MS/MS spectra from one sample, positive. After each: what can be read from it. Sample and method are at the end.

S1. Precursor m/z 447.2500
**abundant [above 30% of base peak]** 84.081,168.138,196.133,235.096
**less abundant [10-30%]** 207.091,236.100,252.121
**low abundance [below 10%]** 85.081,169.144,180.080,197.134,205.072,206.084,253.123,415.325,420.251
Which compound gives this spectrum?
[M+H]+ of C25H30N6O2, probably CCCCC(=O)NC1(C(=O)NCc2ccc(-c3ccccc3-c3nn[nH]n3)cc2)CCCC1. Confidence 0.74. tR 200 s.
Assigned peaks: 235.096 C14H11N4+ (*Cc1ccc(-c2ccccc2-c2nn[nH]n2)cc1); 207.091 C14H11N2+; 205.072 C9H9N4O2+; 196.133 C11H18NO2+ (*C(=O)C1(NC(=O)CCCC)CCCC1); 180.080 C13H10N+; 168.138 C10H18NO+ (*C1(NC(=O)CCCC)CCCC1); 84.081 C5H10N+
Chance of each structure for C25H30N6O2 [M+H]+: CCCCC(=O)NC1(C(=O)NCc2ccc(-c3ccccc3-c3nn[nH]n3)cc2)CCCC1 (0.74); other (0.26)

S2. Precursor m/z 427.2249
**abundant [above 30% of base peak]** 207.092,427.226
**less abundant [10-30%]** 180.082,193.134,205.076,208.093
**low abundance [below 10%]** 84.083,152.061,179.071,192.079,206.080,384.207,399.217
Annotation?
[M+H]+ of C25H26N6O, probably Pratosartan, CCCc1nc2c(n1Cc1ccc(-c3ccccc3-c3nn[nH]n3)cc1)C(=O)CCCC2. Confidence 0.80. tR 189 s.
Assigned peaks: 427.226 precursor; 207.092 C14H11N2+; 205.076 C14H9N2+; 193.134 C11H17N2O+ (*n1c(CCC)nc2c1C(=O)CCCC2)
Chance of each structure for C25H26N6O [M+H]+: Pratosartan, CCCc1nc2c(n1Cc1ccc(-c3ccccc3-c3nn[nH]n3)cc1)C(=O)CCCC2 (0.80); other (0.20)

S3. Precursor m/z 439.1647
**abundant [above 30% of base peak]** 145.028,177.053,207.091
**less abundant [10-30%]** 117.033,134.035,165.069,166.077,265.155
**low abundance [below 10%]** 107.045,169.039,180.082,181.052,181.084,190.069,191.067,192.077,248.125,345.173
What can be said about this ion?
Likely formula C22H23ClN6O2 ([M+H]+, ion C22H24ClN6O2+). This scan alone may not settle the call. Confidence 0.81. tR 171 s.
Assigned peaks: 207.091 C14H11N2+; 192.077 C9H10N3O2+; 191.067 C7H7N6O+; 181.084 C5H14ClN4O+; 181.052 C9H10ClN2+; 177.053 C5H10ClN4O+; 166.077 C13H10+•; 165.069 C13H9+; 134.035 C6H4N3O+; 117.033 C8H5O+
Chance of each structure for C22H23ClN6O2 [M+H]+: CCCCc1nc(Cl)c(C(O)O)n1Cc1ccc(-c2ccccc2-c2nn[nH]n2)cc1 (0.19); CCCC(O)c1nc(Cl)c(CO)n1Cc1ccc(-c2ccccc2-c2nn[nH]n2)cc1 (0.18); CC(O)CCc1nc(Cl)c(CO)n1Cc1ccc(-c2ccccc2-c2nn[nH]n2)cc1 (0.06); other (0.57)

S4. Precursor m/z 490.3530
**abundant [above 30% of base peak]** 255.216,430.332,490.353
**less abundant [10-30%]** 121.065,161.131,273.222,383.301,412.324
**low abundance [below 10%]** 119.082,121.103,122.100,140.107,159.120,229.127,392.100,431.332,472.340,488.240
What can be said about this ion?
Composition C29H48NO5+; not identified further. tR 185 s.

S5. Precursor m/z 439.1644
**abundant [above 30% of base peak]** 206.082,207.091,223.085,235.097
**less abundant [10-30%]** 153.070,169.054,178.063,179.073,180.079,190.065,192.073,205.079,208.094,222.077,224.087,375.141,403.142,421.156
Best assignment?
Tentatively CCCC(O)c1nc(Cl)c(CO)n1Cc1ccc(-c2ccccc2-c2nn[nH]n2)cc1 or a related isomer (C22H23ClN6O2, [M+H]+). Confidence 0.50. tR 179 s.
Assigned peaks: 403.142 C22H20ClN6+ (loss of 2 H2O); 235.097 C14H11N4+; 223.085 C12H9N5+•; 222.077 C12H8N5+; 207.091 C14H11N2+; 190.065 C14H8N+; 180.079 C7H15ClNO2+; 179.073 C13H9N+•; 178.063 C7H13ClNO2+; 153.070 C12H9+
Chance of each structure for C22H23ClN6O2 [M+H]+: CCCCc1nc(Cl)c(C(O)O)n1Cc1ccc(-c2ccccc2-c2nn[nH]n2)cc1 (0.23); CCCC(O)c1nc(Cl)c(CO)n1Cc1ccc(-c2ccccc2-c2nn[nH]n2)cc1 (0.22); CC(O)CCc1nc(Cl)c(CO)n1Cc1ccc(-c2ccccc2-c2nn[nH]n2)cc1 (0.07); other (0.48)

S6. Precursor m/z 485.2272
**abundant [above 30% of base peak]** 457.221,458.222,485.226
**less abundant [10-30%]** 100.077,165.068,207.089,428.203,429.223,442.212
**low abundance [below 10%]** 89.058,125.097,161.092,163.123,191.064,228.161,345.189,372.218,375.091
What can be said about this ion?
Composition C25H30N6NaO3+; not identified further. Another ion of the same compound would help confirm this. tR 175 s.

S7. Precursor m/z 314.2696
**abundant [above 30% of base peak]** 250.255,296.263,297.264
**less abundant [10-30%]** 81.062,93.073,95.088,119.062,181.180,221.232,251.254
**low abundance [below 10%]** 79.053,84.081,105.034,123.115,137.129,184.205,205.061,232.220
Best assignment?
Best ion formula, uncertain: C18H36NO3+. tR 196 s.

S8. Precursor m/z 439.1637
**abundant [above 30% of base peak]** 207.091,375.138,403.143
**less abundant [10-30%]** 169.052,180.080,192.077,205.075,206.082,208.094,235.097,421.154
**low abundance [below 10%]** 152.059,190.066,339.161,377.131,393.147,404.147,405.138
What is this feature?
Likely formula C22H23ClN6O2 ([M+H]+, ion C22H24ClN6O2+). Class: Azoles. Confidence 0.96. tR 180 s.
Assigned peaks: 421.154 C22H22ClN6O+ (loss of H2O); 403.143 C22H20ClN6+ (loss of 2 H2O); 235.097 C14H11N4+; 207.091 C14H11N2+; 205.075 C14H9N2+; 192.077 C9H10N3O2+; 180.080 C13H10N+; 169.052 C8H10ClN2+; 152.059 C4H11ClN3O+
Chance of each structure for C22H23ClN6O2 [M+H]+: CC(O)CCc1nc(Cl)c(CO)n1Cc1ccc(-c2ccccc2-c2nn[nH]n2)cc1 (0.19); CCCC(O)c1nc(Cl)c(CO)n1Cc1ccc(-c2ccccc2-c2nn[nH]n2)cc1 (0.15); other (0.66)

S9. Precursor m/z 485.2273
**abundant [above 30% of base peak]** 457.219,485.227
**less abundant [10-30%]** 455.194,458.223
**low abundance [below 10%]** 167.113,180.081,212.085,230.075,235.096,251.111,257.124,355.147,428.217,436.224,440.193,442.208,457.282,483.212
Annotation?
Composition C25H30N6NaO3+; not identified further. Another ion of the same compound would help confirm this. tR 178 s.

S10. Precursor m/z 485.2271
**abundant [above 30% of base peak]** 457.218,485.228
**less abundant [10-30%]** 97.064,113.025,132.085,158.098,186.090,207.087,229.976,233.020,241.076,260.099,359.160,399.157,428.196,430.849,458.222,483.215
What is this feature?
Composition C25H30N6NaO3+; not identified further. Another ion of the same compound would help confirm this. tR 179 s.

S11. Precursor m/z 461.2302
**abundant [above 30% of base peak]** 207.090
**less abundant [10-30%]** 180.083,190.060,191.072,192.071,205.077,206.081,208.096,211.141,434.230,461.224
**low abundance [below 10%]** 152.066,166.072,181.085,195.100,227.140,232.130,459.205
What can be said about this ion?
Best ion formula, uncertain: C25H29N6O3+. Confidence 0.56. tR 168 s.
Assigned peaks: 461.224 precursor; 227.140 C11H19N2O3+; 207.090 C14H11N2+; 206.081 C11H12NO3+; 191.072 C14H9N+•; 190.060 C9H8N3O2+; 166.072 C6H8N5O+
Chance of each structure for C25H28N6O3 [M+H]+: CCCc1nc(C(C)(C)O)c(C(=O)OC)n1Cc1ccc(-c2ccccc2-c2nn[nH]n2)cc1 (0.19); other (0.81)

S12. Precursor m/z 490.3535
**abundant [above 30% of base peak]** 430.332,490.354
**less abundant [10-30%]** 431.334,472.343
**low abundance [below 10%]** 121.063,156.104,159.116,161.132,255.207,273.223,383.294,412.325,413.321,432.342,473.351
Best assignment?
Composition C29H48NO5+; not identified further. This scan alone may not settle the call. Confidence 0.93. tR 187 s.
Assigned peaks: 490.354 precursor; 472.343 C29H46NO4+ (loss of H2O); 430.332 C27H44NO3+ (loss of C2H4O2); 383.294 C26H39O2+; 161.132 C12H17+

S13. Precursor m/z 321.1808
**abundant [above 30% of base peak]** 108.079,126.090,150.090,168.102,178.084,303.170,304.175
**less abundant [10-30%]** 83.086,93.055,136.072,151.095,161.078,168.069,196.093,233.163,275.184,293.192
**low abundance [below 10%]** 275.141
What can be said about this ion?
Best ion formula, uncertain: C17H25N2O4+. This scan alone may not settle the call. tR 169 s.

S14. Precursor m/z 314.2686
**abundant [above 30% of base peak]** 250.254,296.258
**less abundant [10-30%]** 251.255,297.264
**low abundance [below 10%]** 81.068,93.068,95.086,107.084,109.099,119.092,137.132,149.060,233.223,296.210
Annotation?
Composition C18H36NO3+; not identified further. This scan alone may not settle the call. Confidence 0.97. tR 194 s.
Assigned peaks: 296.258 C18H34NO2+ (loss of H2O); 250.254 C17H32N+ (loss of CH2O2 + H2O); 95.086 C7H11+

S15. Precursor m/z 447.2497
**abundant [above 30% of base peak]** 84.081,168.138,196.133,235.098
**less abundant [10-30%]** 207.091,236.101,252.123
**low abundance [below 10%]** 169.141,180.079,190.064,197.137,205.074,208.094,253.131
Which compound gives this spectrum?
[M+H]+ of C25H30N6O2, probably CCCCC(=O)NC1(C(=O)NCc2ccc(-c3ccccc3-c3nn[nH]n3)cc2)CCCC1. Confidence 0.74. tR 199 s.
Assigned peaks: 252.123 C14H14N5+ (*NCc1ccc(-c2ccccc2-c2nn[nH]n2)cc1); 235.098 C14H11N4+ (*Cc1ccc(-c2ccccc2-c2nn[nH]n2)cc1); 207.091 C14H11N2+; 196.133 C11H18NO2+ (*C(=O)C1(NC(=O)CCCC)CCCC1); 168.138 C10H18NO+ (*C1(NC(=O)CCCC)CCCC1); 84.081 C5H10N+
Chance of each structure for C25H30N6O2 [M+H]+: CCCCC(=O)NC1(C(=O)NCc2ccc(-c3ccccc3-c3nn[nH]n3)cc2)CCCC1 (0.74); other (0.26)

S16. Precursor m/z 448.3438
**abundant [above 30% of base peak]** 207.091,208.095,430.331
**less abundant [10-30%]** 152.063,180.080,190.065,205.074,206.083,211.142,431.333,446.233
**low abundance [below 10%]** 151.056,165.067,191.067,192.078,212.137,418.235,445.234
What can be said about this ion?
Best ion formula, uncertain: C27H46NO4+. This scan alone may not settle the call. tR 171 s.

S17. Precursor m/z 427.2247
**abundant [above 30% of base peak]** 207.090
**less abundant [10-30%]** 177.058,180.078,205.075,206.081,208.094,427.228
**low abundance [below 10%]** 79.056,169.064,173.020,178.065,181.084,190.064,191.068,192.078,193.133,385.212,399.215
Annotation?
Tentatively Pratosartan, CCCc1nc2c(n1Cc1ccc(-c3ccccc3-c3nn[nH]n3)cc1)C(=O)CCCC2 (C25H26N6O, [M+H]+). Confidence 0.58. tR 187 s.
Assigned peaks: 427.228 precursor; 385.212 C23H25N6+ (loss of C2H2O); 207.090 C14H11N2+; 193.133 C11H17N2O+; 191.068 C7H7N6O+; 190.064 C14H8N+; 178.065 C13H8N+; 169.064 C12H9O+
Chance of each structure for C25H26N6O [M+H]+: Pratosartan, CCCc1nc2c(n1Cc1ccc(-c3ccccc3-c3nn[nH]n3)cc1)C(=O)CCCC2 (0.58); other (0.42)

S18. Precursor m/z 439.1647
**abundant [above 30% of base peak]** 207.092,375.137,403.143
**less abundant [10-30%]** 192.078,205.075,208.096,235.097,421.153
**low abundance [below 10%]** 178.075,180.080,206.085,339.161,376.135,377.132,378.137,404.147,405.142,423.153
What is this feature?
Likely formula C22H23ClN6O2 ([M+H]+, ion C22H24ClN6O2+). Confidence 0.95. tR 180 s.
Assigned peaks: 421.153 C22H22ClN6O+ (loss of H2O); 403.143 C22H20ClN6+ (loss of 2 H2O); 235.097 C14H11N4+; 207.092 C14H11N2+; 205.075 C14H9N2+; 192.078 C8H15ClNO2+; 180.080 C13H10N+
Chance of each structure for C22H23ClN6O2 [M+H]+: CC(O)CCc1nc(Cl)c(CO)n1Cc1ccc(-c2ccccc2-c2nn[nH]n2)cc1 (0.19); CCCC(O)c1nc(Cl)c(CO)n1Cc1ccc(-c2ccccc2-c2nn[nH]n2)cc1 (0.15); other (0.66)

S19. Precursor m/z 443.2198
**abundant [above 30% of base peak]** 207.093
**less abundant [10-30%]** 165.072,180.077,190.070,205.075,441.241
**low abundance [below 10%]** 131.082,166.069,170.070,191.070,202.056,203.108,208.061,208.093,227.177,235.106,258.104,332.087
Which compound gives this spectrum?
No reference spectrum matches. Formula: undetermined. tR 181 s.

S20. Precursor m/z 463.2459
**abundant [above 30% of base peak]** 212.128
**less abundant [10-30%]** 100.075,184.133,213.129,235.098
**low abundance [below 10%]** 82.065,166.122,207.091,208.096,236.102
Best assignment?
Best ion formula, uncertain: C25H31N6O3+. Confidence 0.51. tR 176 s.
Assigned peaks: 235.098 C14H11N4+; 212.128 C11H18NO3+; 207.091 C14H11N2+; 184.133 C10H18NO2+; 166.122 C10H16NO+; 100.075 C5H10NO+

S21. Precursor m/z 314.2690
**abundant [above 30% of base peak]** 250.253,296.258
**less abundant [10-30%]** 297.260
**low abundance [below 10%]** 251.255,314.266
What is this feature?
Likely formula C18H35NO3 ([M+H]+, ion C18H36NO3+). This scan alone may not settle the call. Confidence 0.80. tR 198 s.
Assigned peaks: 314.266 precursor; 296.258 C18H34NO2+ (loss of H2O); 250.253 C17H32N+ (loss of CH2O2 + H2O)

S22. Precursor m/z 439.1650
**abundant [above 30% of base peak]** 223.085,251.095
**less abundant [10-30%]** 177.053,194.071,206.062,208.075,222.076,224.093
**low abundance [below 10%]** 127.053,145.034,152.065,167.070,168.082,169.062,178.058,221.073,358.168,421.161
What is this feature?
Likely formula C22H23ClN6O2 ([M+H]+, ion C22H24ClN6O2+). Confidence 0.76. tR 178 s.
Assigned peaks: 251.095 C13H16ClN2O+; 224.093 C12H10N5+; 223.085 C12H9N5+•; 222.076 C12H8N5+; 208.075 C14H10NO+; 194.071 C12H8N3+; 177.053 C5H10ClN4O+
Chance of each structure for C22H23ClN6O2 [M+H]+: CCCCc1nc(Cl)c(CO)n1Cc1ccc(-c2ccccc2-c2nn[nH]n2)cc1O (in silico) (0.20); other (0.80)

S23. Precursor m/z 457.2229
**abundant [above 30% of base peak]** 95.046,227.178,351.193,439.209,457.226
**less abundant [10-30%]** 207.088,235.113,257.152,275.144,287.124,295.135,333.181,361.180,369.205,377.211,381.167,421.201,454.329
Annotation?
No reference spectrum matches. Formula: undetermined. Mass differences fit 2 H2O to 421.201. tR 181 s.

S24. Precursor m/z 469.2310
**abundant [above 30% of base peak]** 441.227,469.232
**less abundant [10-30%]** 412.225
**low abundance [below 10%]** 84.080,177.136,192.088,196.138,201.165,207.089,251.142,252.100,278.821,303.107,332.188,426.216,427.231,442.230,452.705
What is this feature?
Best ion formula, uncertain: C25H30N6NaO2+. tR 199 s.

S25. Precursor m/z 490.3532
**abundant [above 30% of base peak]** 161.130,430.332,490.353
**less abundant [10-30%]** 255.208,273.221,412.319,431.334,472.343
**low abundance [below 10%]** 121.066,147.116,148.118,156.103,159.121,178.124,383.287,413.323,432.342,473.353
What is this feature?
Best ion formula, uncertain: C29H48NO5+. This scan alone may not settle the call. Confidence 0.85. tR 186 s.
Assigned peaks: 490.353 precursor; 472.343 C29H46NO4+ (loss of H2O); 430.332 C27H44NO3+ (loss of C2H4O2); 412.319 C27H42NO2+ (loss of C2H6O3); 273.221 C19H29O+; 147.116 C11H15+
Chance of each structure for C29H47NO5 [M+H]+: CC(=O)OC1CC2C3CCC4C(=O)C(O)CCC4(C)C3CCC2(C)C1C(C)C1NCC(C)CC1O (0.08); CC(=O)OC1CC(CO)CNC12OC1CC3C4CCC5CC(O)CCC5(C)C4CCC3(C)C1C2C (in silico) (0.03); other (0.89)

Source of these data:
Source: Homo sapiens
Mass spectrometer: maXis
Sample: method: reverse phase C18, ESI positive, maXis II; material: feces; extract: methanol-water (1:1); clinical group: healthy
Dataset: twin study
